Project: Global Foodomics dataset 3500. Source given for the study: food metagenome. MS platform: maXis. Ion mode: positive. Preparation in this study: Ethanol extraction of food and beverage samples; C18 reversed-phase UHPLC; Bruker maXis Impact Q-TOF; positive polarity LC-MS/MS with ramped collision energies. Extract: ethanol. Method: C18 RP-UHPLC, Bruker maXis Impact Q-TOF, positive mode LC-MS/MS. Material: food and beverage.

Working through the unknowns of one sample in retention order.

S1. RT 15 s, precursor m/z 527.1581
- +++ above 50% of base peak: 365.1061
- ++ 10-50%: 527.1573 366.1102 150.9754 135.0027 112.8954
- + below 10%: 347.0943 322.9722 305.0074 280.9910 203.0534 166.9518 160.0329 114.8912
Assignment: Likely formula C18H32O16 ([M+Na]+, ion C18H32NaO16+). Class: Organooxygen compounds. Confidence 0.71.
Peak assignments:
527.1573: C18H32NaO16+ (precursor)
347.0943: C12H20NaO10+ loss of C6H12O6
203.0534: C6H12NaO6+

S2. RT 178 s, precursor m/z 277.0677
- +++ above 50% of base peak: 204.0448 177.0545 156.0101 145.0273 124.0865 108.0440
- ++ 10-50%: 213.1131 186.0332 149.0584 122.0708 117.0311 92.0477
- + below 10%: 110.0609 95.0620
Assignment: Composition C12H14NaO6+; not identified further. Another ion of the same compound would help confirm this.

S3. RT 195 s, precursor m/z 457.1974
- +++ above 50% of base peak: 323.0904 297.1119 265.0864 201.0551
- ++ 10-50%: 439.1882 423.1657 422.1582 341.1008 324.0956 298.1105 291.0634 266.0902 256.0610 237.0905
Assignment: Precursor loses H2O to 439.1882, H2O + NH3 to 422.1582.

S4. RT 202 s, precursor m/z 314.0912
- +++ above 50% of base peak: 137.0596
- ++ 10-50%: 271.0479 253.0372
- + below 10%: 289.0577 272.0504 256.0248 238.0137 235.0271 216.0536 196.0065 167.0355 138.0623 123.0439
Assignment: Not annotated.

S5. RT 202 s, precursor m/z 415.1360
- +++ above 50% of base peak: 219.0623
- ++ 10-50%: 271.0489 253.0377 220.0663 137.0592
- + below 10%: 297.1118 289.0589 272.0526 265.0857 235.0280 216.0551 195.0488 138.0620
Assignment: Tentative composition C20H24NaO8+. Confidence 0.76.
Peak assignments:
265.0857: C17H13O3+ loss of C3H11NaO5
219.0623: C10H12NaO4+ loss of C10H12O4
137.0592: C8H9O2+

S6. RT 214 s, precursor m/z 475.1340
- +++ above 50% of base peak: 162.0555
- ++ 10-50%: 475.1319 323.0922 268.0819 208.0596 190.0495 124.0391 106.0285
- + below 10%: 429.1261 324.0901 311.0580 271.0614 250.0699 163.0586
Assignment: Formula candidates: C22H23N2O10+, score 0.60. If right, neutral C22H22N2O10, [M+H]+. Under C22H23N2O10+: fragment formulas: 429.1261 C21H21N2O8+, 323.0922 C19H15O5+, 271.0614 C15H11O5+, 268.0819 C12H14NO6+, 250.0699 C12H12NO5+, 208.0596 C10H10NO4+, 190.0495 C10H8NO3+, 162.0555 C9H8NO2+, 124.0391 C6H6NO2+, 106.0285 C6H4NO+.

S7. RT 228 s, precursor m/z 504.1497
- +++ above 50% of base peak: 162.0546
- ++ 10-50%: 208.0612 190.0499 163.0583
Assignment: Tentative composition C24H26NO11+. Confidence 0.81.
Peak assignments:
208.0612: C10H10NO4+
190.0499: C10H8NO3+
162.0546: C9H8NO2+

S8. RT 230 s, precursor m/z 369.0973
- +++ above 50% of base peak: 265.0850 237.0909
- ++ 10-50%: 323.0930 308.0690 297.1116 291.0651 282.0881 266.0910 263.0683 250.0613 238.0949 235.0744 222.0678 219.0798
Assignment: Tentative composition C20H17O7+. Confidence 0.63.
Structure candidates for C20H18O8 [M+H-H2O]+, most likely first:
DCA-CC, COc1cc(C2Oc3c(OC)cc(C=CC(=O)O)cc3C2C(=O)O)ccc1O: 9%
COc1cc(C=C2C(=O)OC(c3ccc(O)c(OC)c3)C2C(=O)O)ccc1O: 7%
Dehydrodiferulic dilactone, COc1cc(C2OC(=O)C3C(c4ccc(O)c(OC)c4)OC(=O)C23)ccc1O: 7%
COc1cc(C=C(C(=O)O)C(=Cc2ccc(O)c(OC)c2)C(=O)O)ccc1O: 3%
something else: 74%
Peak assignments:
323.0930: C19H15O5+ loss of CH2O2
308.0690: C18H12O5+•
297.1116: C18H17O4+ loss of C2O3
291.0651: C18H11O4+ loss of C2H6O3
282.0881: C17H14O4+•
265.0850: C17H13O3+ loss of C3H4O4
263.0683: C17H11O3+ loss of C3H6O4
250.0613: C16H10O3+•
237.0909: C16H13O2+ loss of C4H4O5
235.0744: C16H11O2+ loss of C4H6O5
222.0678: C15H10O2+•
219.0798: C16H11O+ loss of C4H6O6
